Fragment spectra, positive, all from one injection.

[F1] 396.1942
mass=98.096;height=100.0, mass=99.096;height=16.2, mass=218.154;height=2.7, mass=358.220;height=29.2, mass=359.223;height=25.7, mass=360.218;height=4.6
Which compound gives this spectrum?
Small ions: 98.096 C6H12N+.

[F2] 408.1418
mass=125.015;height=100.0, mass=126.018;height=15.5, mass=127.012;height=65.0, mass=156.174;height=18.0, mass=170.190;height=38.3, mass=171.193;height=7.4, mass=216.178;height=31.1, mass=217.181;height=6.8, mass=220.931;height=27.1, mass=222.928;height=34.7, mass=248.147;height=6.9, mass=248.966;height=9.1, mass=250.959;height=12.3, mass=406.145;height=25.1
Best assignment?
Small ions: 170.190 C11H24N+, 156.174 C10H22N+.

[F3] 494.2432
mass=219.174;height=7.0 (C15H23O+), mass=221.153;height=18.2 (C14H21O2+), mass=273.089;height=17.7 (C17H11N3O+•), mass=274.097;height=100.0 (C17H12N3O+), mass=275.091;height=27.5, mass=276.077;height=7.2 (C16H10N3O2+), mass=288.076;height=10.2 (C17H10N3O2+), mass=408.182;height=7.3, mass=435.194;height=20.8, mass=439.203;height=10.0 (C31H25N3+•), mass=466.248;height=11.0 (C30H32N3O2+ (loss of CO)), mass=476.233;height=41.9 (C31H30N3O2+ (loss of H2O)), mass=477.239;height=53.9 (C31H31N3O2+•), mass=478.243;height=15.6
Best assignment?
Best ion formula, uncertain: C31H32N3O3+. Estimated probability 0.61.

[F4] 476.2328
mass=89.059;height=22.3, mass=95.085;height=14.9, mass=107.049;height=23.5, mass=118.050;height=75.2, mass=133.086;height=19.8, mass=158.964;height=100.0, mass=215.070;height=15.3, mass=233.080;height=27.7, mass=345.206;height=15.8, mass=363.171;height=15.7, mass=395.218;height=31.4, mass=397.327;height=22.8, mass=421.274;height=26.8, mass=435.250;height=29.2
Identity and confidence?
Small ions: 133.086 C6H13O3+, 118.050 C4H8NO3+, 107.049 C7H7O+, 95.085 C7H11+, 89.059 C4H9O2+.

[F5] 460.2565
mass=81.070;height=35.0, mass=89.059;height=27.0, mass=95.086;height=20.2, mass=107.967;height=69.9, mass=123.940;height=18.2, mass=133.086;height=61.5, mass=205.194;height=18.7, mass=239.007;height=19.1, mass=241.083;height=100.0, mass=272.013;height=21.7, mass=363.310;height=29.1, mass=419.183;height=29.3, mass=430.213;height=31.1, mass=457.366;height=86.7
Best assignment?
Small ions: 133.086 C6H13O3+, 95.086 C7H11+, 89.059 C4H9O2+, 81.070 C6H9+.

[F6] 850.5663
mass=99.079;height=100.0 (C6H11O+), mass=181.122;height=82.3 (C11H17O2+), mass=197.117;height=48.8 (C11H17O3+), mass=205.158;height=32.5 (C14H21O+), mass=207.170;height=53.2, mass=223.169;height=39.9 (C14H23O2+), mass=225.184;height=83.3 (C14H25O2+), mass=239.167;height=58.3 (C17H21N+•), mass=425.304;height=31.8 (C28H41O3+), mass=443.315;height=72.5 (C28H43O4+), mass=547.398;height=39.2 (C33H55O6+), mass=769.486;height=34.6 (C45H69O10+ (loss of C2H11NO2)), mass=787.496;height=62.2 (C45H71O11+ (loss of C2H9NO)), mass=789.511;height=40.6
What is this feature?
Best ion formula, uncertain: C47H80NO12+. Estimated probability 0.59.

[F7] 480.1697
mass=105.069;height=100.0 (C8H9+), mass=106.072;height=7.2, mass=376.107;height=2.3, mass=439.202;height=2.2
Identity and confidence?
Best ion formula, uncertain: C24H26N5O4S+. Estimated probability 0.57.
Chance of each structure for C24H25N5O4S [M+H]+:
  Cc1ccc(Cn2c(Nc3ccc4nc(C)sc4c3)nc(=O)n(CCCCC(=O)O)c2=O)cc1 (0.12)
  Cc1ccc(Cn2c(Nc3ccc4nc(C)sc4c3)nc(=O)n(CC(C)(C)C(=O)O)c2=O)cc1 (0.03)
  none of these (0.85)

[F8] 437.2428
mass=135.117;height=100.0 (C10H15+), mass=136.119;height=10.4, mass=149.023;height=3.4, mass=240.065;height=35.4 (C14H10NO3+), mass=241.068;height=5.4, mass=327.077;height=7.0, mass=383.140;height=20.7, mass=392.185;height=39.1 (C24H26NO4+ (loss of C2H7N)), mass=393.188;height=10.2, mass=397.179;height=2.2
Best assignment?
Best ion formula, uncertain: C26H33N2O4+. Estimated probability 0.61.

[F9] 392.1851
mass=135.116;height=100.0 (C10H15+), mass=136.118;height=10.0, mass=240.065;height=12.6 (C14H10NO3+), mass=271.156;height=8.2
Which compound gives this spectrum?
Best ion formula, uncertain: C24H26NO4+. Estimated probability 0.87.

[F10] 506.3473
mass=121.064;height=7.0 (C8H9O+), mass=218.118;height=12.9 (C13H16NO2+), mass=270.243;height=2.7, mass=278.138;height=100.0 (C15H20NO4+), mass=279.142;height=16.3, mass=338.160;height=4.4 (C17H24NO6+), mass=446.326;height=10.7 (C27H44NO4+ (loss of C2H4O2)), mass=447.330;height=3.2
Best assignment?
Best ion formula, uncertain: C29H48NO6+. Estimated probability 0.61.

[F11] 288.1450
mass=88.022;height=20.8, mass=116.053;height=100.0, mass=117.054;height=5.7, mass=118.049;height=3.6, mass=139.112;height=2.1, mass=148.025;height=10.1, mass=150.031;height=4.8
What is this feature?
Tentative formulas, best first: C14H26NOS2+ (72% of fragment height).

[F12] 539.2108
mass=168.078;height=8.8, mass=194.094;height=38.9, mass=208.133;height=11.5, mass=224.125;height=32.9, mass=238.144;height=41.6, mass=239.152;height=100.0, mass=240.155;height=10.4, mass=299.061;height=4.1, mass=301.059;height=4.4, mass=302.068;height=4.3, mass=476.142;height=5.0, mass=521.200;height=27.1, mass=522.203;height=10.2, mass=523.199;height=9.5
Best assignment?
Mass differences fit H2O to 521.200. Tentative formulas, best first: C25H32N4NaO8+ (88% of fragment height); C20H36N4O11P+ (88% of fragment height).

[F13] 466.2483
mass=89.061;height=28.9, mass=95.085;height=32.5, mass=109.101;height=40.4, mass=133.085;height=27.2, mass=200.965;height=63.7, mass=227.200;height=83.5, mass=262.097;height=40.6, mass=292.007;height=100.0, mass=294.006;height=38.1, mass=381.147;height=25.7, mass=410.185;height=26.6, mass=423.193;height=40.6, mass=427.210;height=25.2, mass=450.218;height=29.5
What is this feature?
Mass differences fit C4H8 to 410.185. Small ions: 133.085 C6H13O3+, 109.101 C8H13+, 95.085 C7H11+.

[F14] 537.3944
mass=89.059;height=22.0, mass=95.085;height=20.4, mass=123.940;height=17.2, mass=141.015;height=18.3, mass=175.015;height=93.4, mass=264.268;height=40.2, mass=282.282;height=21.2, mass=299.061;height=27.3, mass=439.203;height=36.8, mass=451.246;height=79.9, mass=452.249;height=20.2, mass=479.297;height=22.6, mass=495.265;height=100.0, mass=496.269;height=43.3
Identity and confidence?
Small ions: 95.085 C7H11+, 89.059 C4H9O2+.

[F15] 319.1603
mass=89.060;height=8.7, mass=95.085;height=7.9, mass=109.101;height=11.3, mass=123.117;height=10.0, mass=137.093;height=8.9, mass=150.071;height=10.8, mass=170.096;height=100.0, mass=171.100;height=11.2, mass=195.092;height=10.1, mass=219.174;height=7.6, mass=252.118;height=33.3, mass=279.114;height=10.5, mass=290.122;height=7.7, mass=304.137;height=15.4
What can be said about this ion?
Small ions: 170.096 C12H12N+, 109.101 C8H13+, 95.085 C7H11+, 89.060 C4H9O2+.

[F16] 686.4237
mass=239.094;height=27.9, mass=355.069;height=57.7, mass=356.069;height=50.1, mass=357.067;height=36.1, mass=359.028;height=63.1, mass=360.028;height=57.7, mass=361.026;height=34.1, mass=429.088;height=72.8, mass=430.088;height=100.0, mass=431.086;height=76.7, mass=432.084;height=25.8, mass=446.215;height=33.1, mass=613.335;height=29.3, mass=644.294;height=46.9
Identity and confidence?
No confident match or formula.

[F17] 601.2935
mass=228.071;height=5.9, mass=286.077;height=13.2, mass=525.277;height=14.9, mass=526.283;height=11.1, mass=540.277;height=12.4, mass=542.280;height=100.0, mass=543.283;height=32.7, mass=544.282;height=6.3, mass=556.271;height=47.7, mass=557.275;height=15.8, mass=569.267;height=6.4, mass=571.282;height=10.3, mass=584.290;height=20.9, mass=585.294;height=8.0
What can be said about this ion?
Mass differences fit CH2O to 571.282, CH3NO to 556.271.

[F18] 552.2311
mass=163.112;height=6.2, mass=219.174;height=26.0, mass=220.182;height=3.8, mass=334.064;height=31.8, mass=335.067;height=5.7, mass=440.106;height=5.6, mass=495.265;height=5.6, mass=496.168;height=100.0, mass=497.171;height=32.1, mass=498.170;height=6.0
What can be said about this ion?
Mass differences fit C4H8 to 496.168. Small ions: 163.112 C11H15O+.

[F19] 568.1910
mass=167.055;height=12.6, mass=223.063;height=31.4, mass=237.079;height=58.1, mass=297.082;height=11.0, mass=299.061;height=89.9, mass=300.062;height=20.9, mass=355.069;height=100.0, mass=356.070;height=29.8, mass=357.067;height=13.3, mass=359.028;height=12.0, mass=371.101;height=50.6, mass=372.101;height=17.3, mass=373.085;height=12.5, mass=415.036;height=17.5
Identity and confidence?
Reads as siloxane background ion. Estimated probability 0.95.

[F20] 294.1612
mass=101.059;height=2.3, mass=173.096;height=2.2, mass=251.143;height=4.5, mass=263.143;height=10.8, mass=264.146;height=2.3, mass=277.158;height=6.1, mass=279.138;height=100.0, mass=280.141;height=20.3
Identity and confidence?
Tentative formulas, best first: C17H25ClNO+ (70% of fragment height).

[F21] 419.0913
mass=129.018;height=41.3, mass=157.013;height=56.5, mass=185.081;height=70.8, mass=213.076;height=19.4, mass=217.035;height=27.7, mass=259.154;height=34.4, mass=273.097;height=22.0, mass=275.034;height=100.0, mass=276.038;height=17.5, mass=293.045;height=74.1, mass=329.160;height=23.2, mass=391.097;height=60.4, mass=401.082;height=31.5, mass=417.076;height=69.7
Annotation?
Mass differences fit H2O to 401.082, CO to 391.097. Small ions: 157.013 C6H5O5+, 129.018 C5H5O4+.

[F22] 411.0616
mass=276.047;height=13.0 (C17H10NOS+), mass=302.050;height=13.9 (C18H10N2OS+•), mass=303.054;height=2.9, mass=346.110;height=2.7, mass=378.082;height=100.0 (C24H14N2OS+•), mass=379.086;height=36.3, mass=380.086;height=5.1, mass=383.067;height=24.5 (C23H15N2S2+ (loss of CO)), mass=384.070;height=6.5, mass=385.064;height=2.7, mass=393.051;height=5.5 (C24H13N2S2+ (loss of H2O)), mass=394.059;height=39.6 (C24H14N2S2+•), mass=395.058;height=11.3, mass=396.056;height=4.3
Best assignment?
Best ion formula, uncertain: C24H15N2OS2+. Estimated probability 0.70.
Chance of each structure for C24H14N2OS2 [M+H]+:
  1,3-bis(1,3-benzothiazol-2-yl)naphthalen-2-ol, Oc1c(-c2nc3ccccc3s2)cc2ccccc2c1-c1nc2ccccc2s1 (0.11)
  1,6-bis(1,3-benzothiazol-2-yl)naphthalen-2-ol, Oc1ccc2cc(-c3nc4ccccc4s3)ccc2c1-c1nc2ccccc2s1 (0.08)
  3,7-bis(1,3-benzothiazol-2-yl)naphthalen-2-ol, Oc1cc2cc(-c3nc4ccccc4s3)ccc2cc1-c1nc2ccccc2s1 (0.06)
  3,6-bis(1,3-benzothiazol-2-yl)naphthalen-2-ol, Oc1cc2ccc(-c3nc4ccccc4s3)cc2cc1-c1nc2ccccc2s1 (0.06)
  2,6-bis(1,3-benzothiazol-2-yl)naphthalen-1-ol, Oc1c(-c2nc3ccccc3s2)ccc2cc(-c3nc4ccccc4s3)ccc12 (0.05)
  none of these (0.64)

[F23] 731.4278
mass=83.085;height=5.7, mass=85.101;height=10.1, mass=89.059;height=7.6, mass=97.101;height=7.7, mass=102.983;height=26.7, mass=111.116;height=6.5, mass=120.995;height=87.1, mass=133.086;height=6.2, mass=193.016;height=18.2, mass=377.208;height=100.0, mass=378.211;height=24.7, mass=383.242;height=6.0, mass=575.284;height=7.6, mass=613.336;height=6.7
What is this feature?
Small ions: 133.086 C6H13O3+, 111.116 C8H15+, 97.101 C7H13+, 89.059 C4H9O2+, 85.101 C6H13+, 83.085 C6H11+.

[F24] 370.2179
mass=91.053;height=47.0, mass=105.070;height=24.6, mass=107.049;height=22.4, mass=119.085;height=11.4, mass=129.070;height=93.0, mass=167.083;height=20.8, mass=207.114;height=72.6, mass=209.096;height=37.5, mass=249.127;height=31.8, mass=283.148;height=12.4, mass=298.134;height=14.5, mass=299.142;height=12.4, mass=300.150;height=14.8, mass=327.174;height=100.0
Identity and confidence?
Small ions: 129.070 C10H9+, 119.085 C9H11+, 107.049 C7H7O+, 105.070 C8H9+.

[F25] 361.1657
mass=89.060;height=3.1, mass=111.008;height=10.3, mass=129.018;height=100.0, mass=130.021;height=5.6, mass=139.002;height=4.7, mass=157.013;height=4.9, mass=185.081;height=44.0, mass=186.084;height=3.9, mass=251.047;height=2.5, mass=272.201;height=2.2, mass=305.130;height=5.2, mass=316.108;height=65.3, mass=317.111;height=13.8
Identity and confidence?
Mass differences fit C2H7N to 316.108. Small ions: 129.018 C5H5O4+, 111.008 C5H3O3+.

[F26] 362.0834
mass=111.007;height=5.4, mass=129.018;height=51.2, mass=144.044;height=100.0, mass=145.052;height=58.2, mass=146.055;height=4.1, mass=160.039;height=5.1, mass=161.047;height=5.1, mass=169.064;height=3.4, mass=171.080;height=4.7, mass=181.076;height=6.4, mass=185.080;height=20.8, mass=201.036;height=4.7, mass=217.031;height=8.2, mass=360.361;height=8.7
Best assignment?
Small ions: 129.018 C5H5O4+, 111.007 C5H3O3+. Tentative formulas, best first: C13H20N3O5S2+ (84% of fragment height); C12H16N3O10+ (76% of fragment height).

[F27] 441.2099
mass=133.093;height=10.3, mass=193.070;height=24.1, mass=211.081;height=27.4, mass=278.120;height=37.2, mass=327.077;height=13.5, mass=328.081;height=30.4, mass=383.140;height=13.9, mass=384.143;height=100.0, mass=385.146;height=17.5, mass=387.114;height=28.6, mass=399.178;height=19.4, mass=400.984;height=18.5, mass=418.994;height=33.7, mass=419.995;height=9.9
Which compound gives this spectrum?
Not annotated.

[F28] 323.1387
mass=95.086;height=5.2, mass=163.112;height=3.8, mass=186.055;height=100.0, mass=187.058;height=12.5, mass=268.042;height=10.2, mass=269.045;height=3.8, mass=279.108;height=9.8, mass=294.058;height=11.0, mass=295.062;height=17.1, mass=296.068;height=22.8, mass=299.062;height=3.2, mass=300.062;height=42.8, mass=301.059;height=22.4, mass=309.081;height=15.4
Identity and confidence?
C19H19N2O3+; most likely C19H18N2O3 as [M+H]+. No structure assigned. Much of the strong signal is not assigned to this ion.

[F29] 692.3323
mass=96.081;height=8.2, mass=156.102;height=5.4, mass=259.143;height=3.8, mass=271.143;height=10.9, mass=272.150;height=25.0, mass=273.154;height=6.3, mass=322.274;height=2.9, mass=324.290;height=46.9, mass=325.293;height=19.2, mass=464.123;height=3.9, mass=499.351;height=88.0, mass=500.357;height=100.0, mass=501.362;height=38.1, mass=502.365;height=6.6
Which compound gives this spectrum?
Small ions: 156.102 C8H14NO2+, 96.081 C6H10N+.
